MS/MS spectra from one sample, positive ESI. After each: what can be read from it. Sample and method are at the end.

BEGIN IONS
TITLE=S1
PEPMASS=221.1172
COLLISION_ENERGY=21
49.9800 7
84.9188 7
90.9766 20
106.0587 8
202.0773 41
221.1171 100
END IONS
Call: Ion formula probably C13H17O3+. Possibly formed in the source. Elutes at 1418 s.

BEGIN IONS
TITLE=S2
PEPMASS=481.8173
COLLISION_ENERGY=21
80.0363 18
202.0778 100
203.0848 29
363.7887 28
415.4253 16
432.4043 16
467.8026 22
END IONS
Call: Reads as inorganic or metal-containing ion. This scan alone may not settle the call. (p = 0.78) The spectrum may be mixed. Elutes at 1419 s.

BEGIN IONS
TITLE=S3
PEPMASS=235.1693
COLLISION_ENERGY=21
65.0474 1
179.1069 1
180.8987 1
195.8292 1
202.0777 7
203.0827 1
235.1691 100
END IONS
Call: Ion formula probably C15H23O2+. Elutes at 1419 s.

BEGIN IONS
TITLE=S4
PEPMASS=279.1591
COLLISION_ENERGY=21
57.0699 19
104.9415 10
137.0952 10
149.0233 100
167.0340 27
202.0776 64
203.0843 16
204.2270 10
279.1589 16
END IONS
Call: Composition C16H23O4+; not identified further. Class: Benzene and substituted derivatives. This scan alone may not settle the call. (p = 0.94). Elutes at 1419 s.
Ranked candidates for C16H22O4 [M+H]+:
  Diisobutyl phthalate, CC(C)COC(=O)c1ccccc1C(=O)OCC(C)C, p=17%
  not listed, p=83%
Peaks:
  m/z 57.0699 C4H9+
  m/z 137.0952 C9H13O+
  m/z 149.0233 C8H5O3+
  m/z 167.0340 C8H7O4+
  m/z 279.1589 precursor

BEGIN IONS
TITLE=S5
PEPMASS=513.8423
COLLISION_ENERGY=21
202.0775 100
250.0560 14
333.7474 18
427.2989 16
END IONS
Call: Reads as inorganic or metal-containing ion. This scan alone may not settle the call. (p = 0.78). Elutes at 1419 s.

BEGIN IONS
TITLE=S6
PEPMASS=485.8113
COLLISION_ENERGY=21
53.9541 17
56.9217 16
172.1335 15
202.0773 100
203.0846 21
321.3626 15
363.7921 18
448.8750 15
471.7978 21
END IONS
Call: Reads as inorganic or metal-containing ion. This scan alone may not settle the call. (p = 0.78). Elutes at 1419 s.

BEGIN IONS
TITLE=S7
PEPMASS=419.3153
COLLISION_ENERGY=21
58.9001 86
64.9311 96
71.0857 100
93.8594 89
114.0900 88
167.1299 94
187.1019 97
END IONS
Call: Ion formula probably C26H43O4+. This scan alone may not settle the call. Some main peaks are unassigned, so the spectrum may be mixed. Elutes at 1421 s.

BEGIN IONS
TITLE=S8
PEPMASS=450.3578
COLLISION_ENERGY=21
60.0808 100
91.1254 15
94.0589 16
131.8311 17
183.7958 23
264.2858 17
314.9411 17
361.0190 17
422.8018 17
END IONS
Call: Ion formula probably C27H48NO4+. Some main peaks are unassigned, so the spectrum may be mixed. Elutes at 1422 s.

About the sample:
Species: Homo sapiens; human cytomegalovirus
Mass spectrometer: Thermo Orbitrap Exploris 240
This injection: method: positive mode, reversed phase C18; treatment: HCMV infection with vehicle (water); material: cultured primary fibroblast cells; strain: primary human foreskin fibroblasts (HFF); time: 72 hours post infection; sample source: Primary human fibroblast cells (HFF)
Study: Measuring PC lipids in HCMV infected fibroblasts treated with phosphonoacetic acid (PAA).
